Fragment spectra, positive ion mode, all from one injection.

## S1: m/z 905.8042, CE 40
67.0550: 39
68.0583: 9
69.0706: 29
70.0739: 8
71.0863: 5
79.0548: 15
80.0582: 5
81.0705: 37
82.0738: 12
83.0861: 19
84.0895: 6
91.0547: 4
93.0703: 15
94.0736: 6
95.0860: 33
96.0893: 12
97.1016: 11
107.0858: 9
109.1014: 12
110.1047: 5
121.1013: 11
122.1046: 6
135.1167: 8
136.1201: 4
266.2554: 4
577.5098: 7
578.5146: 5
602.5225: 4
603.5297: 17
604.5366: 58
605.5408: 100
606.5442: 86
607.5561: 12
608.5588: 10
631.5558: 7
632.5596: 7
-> Small ions: 135.1167 C10H15+, 121.1013 C9H13+, 109.1014 C8H13+, 107.0858 C8H11+, 97.1016 C7H13+, 95.0860 C7H11+, 93.0703 C7H9+, 83.0861 C6H11+, 81.0705 C6H9+, 79.0548 C6H7+, 71.0863 C5H11+, 69.0706 C5H9+, 67.0550 C5H7+. No confident formula. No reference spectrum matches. The spectrum may be mixed. Eluted at 982 s.

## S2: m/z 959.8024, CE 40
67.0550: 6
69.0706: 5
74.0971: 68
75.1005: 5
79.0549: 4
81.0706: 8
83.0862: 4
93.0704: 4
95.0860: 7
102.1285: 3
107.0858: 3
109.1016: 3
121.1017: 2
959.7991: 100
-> Small ions: 95.0860 C7H11+, 93.0704 C7H9+, 83.0862 C6H11+, 81.0706 C6H9+, 79.0549 C6H7+, 74.0971 C4H12N+, 69.0706 C5H9+, 67.0550 C5H7+. No confident formula. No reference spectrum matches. The spectrum may be mixed. Eluted at 986 s.

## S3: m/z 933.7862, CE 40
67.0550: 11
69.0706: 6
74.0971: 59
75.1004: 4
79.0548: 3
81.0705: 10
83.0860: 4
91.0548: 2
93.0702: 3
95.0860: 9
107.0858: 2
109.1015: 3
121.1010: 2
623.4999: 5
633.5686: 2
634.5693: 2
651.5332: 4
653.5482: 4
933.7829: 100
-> Small ions: 109.1015 C8H13+, 95.0860 C7H11+, 93.0702 C7H9+, 83.0860 C6H11+, 81.0705 C6H9+, 79.0548 C6H7+, 74.0971 C4H12N+, 69.0706 C5H9+, 67.0550 C5H7+. No confident formula. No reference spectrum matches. The spectrum may be mixed. Eluted at 984 s.

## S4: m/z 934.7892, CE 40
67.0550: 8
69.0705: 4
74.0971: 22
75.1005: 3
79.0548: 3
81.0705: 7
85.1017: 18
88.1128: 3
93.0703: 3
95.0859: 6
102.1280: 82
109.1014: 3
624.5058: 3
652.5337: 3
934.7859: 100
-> Best ion formula, uncertain: C59H106NaO6+. The selected precursor is its M+1 isotope peak. The spectrum may be mixed. Eluted at 984 s.

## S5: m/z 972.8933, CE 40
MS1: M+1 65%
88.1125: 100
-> Ion formula C62H118NO6+; adduct and structure open. Likely class: Glycerolipids. (p = 0.90). Eluted at 985 s.

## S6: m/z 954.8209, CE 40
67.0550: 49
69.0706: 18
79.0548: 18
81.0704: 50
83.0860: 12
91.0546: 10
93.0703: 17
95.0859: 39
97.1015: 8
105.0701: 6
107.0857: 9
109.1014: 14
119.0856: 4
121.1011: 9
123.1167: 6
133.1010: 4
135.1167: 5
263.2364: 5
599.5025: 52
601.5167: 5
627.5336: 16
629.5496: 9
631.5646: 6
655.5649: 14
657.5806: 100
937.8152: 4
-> Small ions: 135.1167 C10H15+, 123.1167 C9H15+, 121.1011 C9H13+, 109.1014 C8H13+, 107.0857 C8H11+, 105.0701 C8H9+, 97.1015 C7H13+, 95.0859 C7H11+, 93.0703 C7H9+, 91.0546 C7H7+, 83.0860 C6H11+, 81.0704 C6H9+, 79.0548 C6H7+, 69.0706 C5H9+, 67.0550 C5H7+. No confident formula. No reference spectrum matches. The spectrum may be mixed. Eluted at 985 s.

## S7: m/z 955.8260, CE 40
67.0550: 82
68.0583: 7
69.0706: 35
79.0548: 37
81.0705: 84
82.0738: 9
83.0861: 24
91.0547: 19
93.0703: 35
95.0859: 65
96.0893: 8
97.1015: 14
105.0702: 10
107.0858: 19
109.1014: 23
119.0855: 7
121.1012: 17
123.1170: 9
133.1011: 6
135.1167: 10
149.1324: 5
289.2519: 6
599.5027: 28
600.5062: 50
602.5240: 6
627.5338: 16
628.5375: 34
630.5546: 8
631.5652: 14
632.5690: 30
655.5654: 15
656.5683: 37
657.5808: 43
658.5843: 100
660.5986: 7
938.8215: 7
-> Small ions: 149.1324 C11H17+, 135.1167 C10H15+, 133.1011 C10H13+, 123.1170 C9H15+, 121.1012 C9H13+, 119.0855 C9H11+, 109.1014 C8H13+, 107.0858 C8H11+, 105.0702 C8H9+, 97.1015 C7H13+, 95.0859 C7H11+, 93.0703 C7H9+, 91.0547 C7H7+, 83.0861 C6H11+, 81.0705 C6H9+, 79.0548 C6H7+, 69.0706 C5H9+, 67.0550 C5H7+. No confident formula. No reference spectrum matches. The spectrum may be mixed. Eluted at 986 s.

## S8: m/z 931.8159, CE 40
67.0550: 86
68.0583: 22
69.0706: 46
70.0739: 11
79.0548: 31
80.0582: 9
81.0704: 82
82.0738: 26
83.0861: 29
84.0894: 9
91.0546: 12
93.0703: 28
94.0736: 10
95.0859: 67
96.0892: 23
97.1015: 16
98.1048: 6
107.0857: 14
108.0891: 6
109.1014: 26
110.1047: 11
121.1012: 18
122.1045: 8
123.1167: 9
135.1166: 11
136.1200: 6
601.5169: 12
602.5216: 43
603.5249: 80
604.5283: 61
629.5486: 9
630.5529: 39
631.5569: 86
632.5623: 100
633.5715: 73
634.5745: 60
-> Small ions: 135.1166 C10H15+, 123.1167 C9H15+, 121.1012 C9H13+, 109.1014 C8H13+, 107.0857 C8H11+, 97.1015 C7H13+, 95.0859 C7H11+, 93.0703 C7H9+, 91.0546 C7H7+, 83.0861 C6H11+, 81.0704 C6H9+, 79.0548 C6H7+, 69.0706 C5H9+, 67.0550 C5H7+. No confident formula. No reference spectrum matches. The spectrum may be mixed. Eluted at 984 s.

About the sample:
Source: Mus musculus
Mass spectrometer: Thermo Q Exactive Plus Orbitrap
Treatment: transverse aortic constriction
Genotype: Fgf21 floxed control (wild type)
Time: 2 weeks post-surgery
Method: positive ion mode, reversed phase C18
Material: heart
This injection: surgery: TAC
Study: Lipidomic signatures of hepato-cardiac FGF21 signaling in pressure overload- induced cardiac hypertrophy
